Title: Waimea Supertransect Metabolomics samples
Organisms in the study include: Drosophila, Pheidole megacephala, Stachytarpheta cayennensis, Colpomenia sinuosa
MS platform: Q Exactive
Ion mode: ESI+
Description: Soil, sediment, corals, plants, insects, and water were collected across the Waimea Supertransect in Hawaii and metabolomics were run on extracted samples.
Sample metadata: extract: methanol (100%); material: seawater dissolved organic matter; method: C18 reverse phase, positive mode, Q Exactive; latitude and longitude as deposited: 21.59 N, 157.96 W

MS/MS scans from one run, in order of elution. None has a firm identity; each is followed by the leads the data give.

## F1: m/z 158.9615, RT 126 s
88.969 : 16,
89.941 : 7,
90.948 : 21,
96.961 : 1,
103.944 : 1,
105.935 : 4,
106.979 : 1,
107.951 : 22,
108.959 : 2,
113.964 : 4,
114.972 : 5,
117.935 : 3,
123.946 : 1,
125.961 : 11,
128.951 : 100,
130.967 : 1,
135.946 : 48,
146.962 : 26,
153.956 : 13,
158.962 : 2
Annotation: Reads as inorganic or metal-containing ion. (p = 0.80)

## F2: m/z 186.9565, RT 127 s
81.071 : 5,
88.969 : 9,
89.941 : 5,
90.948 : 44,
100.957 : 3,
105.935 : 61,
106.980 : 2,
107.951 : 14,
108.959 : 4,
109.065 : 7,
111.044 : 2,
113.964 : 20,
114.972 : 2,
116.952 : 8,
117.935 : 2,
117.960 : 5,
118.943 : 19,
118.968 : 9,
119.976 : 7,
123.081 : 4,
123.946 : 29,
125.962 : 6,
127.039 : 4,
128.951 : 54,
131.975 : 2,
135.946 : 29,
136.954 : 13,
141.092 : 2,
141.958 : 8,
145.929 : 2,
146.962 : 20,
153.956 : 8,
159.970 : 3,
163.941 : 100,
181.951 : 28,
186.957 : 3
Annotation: Reads as inorganic or metal-containing ion. (p = 0.80)

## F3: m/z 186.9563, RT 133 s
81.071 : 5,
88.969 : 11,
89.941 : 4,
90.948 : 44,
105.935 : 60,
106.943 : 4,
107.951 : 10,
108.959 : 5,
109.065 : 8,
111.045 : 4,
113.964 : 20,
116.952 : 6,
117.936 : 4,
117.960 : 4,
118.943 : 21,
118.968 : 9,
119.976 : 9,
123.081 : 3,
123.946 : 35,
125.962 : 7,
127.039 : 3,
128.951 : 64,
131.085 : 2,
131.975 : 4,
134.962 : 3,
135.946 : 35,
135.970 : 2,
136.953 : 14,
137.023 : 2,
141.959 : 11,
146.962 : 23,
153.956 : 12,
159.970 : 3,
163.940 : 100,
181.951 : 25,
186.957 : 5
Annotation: Reads as inorganic or metal-containing ion. (p = 0.80)

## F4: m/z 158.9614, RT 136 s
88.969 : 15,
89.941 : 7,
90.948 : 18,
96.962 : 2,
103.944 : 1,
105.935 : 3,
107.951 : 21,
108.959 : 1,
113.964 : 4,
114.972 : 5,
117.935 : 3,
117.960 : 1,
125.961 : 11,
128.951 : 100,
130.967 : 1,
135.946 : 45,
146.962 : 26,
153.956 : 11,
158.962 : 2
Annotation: Reads as inorganic or metal-containing ion. (p = 0.80)

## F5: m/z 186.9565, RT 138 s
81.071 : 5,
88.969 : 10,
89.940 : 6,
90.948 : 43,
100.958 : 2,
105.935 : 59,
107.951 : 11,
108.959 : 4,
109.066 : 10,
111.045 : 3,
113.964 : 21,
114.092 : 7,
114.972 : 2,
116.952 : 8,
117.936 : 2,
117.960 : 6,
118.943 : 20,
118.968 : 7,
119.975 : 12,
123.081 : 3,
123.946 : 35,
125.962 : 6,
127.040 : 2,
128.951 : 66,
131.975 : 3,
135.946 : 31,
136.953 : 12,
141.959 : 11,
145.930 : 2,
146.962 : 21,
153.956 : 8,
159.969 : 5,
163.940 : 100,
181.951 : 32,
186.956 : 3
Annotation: Reads as inorganic or metal-containing ion. (p = 0.80)

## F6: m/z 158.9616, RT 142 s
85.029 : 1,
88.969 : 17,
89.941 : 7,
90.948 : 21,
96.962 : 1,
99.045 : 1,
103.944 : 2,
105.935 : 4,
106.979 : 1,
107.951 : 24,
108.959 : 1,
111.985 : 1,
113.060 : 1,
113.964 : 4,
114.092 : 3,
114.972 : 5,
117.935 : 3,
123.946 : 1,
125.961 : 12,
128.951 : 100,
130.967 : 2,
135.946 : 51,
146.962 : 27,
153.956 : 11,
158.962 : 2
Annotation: Reads as inorganic or metal-containing ion. (p = 0.80)

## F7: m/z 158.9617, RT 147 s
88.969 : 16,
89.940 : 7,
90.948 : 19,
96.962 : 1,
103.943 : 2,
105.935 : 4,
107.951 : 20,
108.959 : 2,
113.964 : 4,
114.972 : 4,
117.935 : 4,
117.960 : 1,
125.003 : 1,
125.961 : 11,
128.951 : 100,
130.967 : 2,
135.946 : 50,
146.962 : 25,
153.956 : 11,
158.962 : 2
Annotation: Reads as inorganic or metal-containing ion. (p = 0.80)

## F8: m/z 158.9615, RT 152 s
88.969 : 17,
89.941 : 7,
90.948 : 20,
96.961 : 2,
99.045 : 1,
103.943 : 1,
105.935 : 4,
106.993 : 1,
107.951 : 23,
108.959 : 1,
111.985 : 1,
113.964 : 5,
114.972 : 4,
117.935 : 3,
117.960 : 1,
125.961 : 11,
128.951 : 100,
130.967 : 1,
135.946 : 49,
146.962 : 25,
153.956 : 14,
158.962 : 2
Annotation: Reads as inorganic or metal-containing ion. (p = 0.80)

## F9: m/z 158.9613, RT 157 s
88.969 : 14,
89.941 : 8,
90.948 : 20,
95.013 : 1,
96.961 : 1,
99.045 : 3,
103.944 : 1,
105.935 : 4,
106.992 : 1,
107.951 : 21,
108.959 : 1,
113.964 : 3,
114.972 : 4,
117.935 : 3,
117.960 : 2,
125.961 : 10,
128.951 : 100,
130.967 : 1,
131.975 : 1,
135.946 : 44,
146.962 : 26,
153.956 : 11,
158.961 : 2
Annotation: Reads as inorganic or metal-containing ion. (p = 0.80)

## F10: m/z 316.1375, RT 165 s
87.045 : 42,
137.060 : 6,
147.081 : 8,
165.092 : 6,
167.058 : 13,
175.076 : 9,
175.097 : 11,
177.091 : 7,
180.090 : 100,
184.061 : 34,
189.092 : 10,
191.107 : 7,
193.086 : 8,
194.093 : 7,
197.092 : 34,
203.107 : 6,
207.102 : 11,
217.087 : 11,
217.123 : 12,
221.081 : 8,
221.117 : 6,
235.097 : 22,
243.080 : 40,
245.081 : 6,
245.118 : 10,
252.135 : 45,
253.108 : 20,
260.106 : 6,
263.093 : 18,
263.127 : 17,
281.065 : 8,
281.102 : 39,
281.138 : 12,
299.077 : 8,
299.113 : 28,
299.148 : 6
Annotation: Ion formula probably C14H22NO7+. A better scan would help confirm this.

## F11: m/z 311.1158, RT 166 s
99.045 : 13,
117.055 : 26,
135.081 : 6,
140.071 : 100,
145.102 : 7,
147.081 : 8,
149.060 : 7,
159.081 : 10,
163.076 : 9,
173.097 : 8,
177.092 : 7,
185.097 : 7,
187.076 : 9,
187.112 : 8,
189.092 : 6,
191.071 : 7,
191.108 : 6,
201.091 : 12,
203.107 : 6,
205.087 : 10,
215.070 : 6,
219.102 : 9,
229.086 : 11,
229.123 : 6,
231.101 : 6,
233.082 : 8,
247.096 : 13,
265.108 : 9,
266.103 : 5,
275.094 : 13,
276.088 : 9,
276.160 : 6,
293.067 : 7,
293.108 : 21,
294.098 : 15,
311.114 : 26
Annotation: Likely calcium adduct ion: CaC11H26NO4Cl+. (p = 0.58)

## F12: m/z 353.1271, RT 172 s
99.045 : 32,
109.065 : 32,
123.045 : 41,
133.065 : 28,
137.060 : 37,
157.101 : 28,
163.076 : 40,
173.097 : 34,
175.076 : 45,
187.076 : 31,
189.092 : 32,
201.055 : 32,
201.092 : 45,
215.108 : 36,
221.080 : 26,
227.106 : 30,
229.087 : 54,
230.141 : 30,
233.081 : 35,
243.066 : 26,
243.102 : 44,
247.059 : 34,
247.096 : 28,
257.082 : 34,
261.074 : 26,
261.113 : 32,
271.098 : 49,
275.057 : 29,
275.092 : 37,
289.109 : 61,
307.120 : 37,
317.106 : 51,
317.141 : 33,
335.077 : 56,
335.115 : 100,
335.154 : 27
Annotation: Neutral losses: 2 H2O to 317.106. Low-mass fragments fit 157.101 C12H13+, 109.065 C7H9O+, 99.045 C5H7O2+.

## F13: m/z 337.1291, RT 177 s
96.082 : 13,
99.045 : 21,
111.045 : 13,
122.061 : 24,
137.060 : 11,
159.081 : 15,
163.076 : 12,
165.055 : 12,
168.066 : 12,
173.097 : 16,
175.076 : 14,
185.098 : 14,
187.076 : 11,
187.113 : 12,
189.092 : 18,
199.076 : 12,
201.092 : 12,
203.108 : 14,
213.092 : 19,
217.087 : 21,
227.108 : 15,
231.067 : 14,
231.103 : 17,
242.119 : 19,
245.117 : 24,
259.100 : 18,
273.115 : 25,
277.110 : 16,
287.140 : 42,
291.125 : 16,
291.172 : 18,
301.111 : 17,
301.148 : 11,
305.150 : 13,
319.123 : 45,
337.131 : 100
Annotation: Likely calcium adduct ion: CaC14H26O5Na+. (p = 0.58)

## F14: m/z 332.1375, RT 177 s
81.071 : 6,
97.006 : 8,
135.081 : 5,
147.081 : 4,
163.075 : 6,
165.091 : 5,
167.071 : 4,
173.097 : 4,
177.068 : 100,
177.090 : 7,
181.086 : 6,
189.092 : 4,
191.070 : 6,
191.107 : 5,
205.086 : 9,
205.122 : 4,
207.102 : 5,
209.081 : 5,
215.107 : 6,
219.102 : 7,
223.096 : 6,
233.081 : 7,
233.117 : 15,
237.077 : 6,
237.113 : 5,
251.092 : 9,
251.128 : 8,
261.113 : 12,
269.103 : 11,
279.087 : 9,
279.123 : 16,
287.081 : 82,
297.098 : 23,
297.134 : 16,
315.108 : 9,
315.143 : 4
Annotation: Likely calcium adduct ion: CaC13H26NO6+. (p = 0.56)

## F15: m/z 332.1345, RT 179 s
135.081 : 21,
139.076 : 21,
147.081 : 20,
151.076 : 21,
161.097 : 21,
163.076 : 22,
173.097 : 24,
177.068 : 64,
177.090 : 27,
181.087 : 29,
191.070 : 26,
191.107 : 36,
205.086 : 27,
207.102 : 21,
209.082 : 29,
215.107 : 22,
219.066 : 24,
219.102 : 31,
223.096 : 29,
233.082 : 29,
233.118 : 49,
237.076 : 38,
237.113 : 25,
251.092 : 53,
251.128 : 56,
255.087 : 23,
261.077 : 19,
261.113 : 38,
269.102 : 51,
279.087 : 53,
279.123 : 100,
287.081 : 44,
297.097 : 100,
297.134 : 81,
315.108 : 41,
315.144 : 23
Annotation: C14H22NO8+; most likely C14H18O8 as [M+NH4]+. No structure assigned. A better scan would help confirm this. (p = 0.92)

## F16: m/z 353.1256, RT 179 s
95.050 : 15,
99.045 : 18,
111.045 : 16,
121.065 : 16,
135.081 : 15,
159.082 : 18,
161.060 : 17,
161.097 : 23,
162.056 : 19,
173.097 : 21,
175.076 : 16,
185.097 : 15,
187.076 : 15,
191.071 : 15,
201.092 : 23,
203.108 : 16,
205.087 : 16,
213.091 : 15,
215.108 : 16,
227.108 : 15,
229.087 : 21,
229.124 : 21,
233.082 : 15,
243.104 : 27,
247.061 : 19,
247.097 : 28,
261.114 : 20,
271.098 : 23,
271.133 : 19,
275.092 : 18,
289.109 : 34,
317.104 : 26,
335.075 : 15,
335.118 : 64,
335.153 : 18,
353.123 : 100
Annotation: Neutral losses: 2 H2O to 317.104. Low-mass fragments fit 121.065 C8H9O+, 111.045 C6H7O2+, 99.045 C5H7O2+.
